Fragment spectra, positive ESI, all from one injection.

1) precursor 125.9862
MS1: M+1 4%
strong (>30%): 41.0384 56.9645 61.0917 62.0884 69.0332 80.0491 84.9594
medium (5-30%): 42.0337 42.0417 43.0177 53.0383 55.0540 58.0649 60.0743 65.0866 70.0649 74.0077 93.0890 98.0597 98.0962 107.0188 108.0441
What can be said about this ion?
Unknown. Elutes at 6.7 min. CE 35.

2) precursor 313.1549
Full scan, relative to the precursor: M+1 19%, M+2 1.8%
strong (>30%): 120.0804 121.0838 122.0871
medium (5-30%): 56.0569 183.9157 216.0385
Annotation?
Best ion formula, uncertain: C18H21N2O3+. Much of the strong signal is not assigned to this ion. Elutes at 6.7 min. CE 35.

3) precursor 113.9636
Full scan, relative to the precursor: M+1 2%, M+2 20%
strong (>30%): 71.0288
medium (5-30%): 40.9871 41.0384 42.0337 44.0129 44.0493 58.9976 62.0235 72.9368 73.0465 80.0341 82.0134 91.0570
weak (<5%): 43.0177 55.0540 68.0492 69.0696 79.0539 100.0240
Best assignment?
Not annotated. Elutes at 6.7 min. CE 35.

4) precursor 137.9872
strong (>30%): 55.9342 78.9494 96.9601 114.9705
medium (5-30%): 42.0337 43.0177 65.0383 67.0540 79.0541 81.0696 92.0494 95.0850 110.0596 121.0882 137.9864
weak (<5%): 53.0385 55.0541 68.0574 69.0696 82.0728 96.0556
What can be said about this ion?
By mass alone: 43.0177 C2H3O+, 42.0337 C2H4N+. Elutes at 6.7 min. CE 35.

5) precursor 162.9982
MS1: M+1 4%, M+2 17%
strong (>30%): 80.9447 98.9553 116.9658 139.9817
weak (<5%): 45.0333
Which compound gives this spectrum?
Reads as inorganic or metal-containing ion. Estimated probability 0.80. Elutes at 6.7 min. CE 35.

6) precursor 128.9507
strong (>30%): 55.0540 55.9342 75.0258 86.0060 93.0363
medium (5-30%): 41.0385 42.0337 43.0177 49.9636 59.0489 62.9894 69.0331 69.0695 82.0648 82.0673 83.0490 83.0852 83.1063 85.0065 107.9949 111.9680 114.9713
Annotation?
No confident match or formula. Elutes at 6.7 min. CE 35.

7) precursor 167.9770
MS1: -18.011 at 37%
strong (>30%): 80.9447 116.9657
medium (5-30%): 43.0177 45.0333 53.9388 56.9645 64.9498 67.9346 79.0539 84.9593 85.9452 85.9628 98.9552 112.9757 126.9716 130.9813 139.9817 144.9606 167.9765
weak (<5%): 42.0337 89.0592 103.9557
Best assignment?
Reads as inorganic or metal-containing ion. Estimated probability 0.80. Elutes at 6.7 min. CE 35.

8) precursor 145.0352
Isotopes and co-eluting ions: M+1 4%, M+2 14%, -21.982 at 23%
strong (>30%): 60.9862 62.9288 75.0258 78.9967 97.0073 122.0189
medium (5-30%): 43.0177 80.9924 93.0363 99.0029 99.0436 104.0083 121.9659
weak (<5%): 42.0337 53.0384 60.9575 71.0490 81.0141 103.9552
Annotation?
By mass alone: 99.0436 C5H7O2+, 43.0177 C2H3O+. Elutes at 6.7 min. CE 35.

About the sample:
Species: Homo sapiens
Mass spectrometer: Thermo Orbitrap Fusion Lumos Tribrid
Method: reversed-phase positive
Clinical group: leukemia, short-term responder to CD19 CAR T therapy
Material: bone marrow serum
Treatment: CD19 CAR T cell therapy
Time: day 28 after CAR T infusion
Sample: sample source: Bone marrow serum
Dataset: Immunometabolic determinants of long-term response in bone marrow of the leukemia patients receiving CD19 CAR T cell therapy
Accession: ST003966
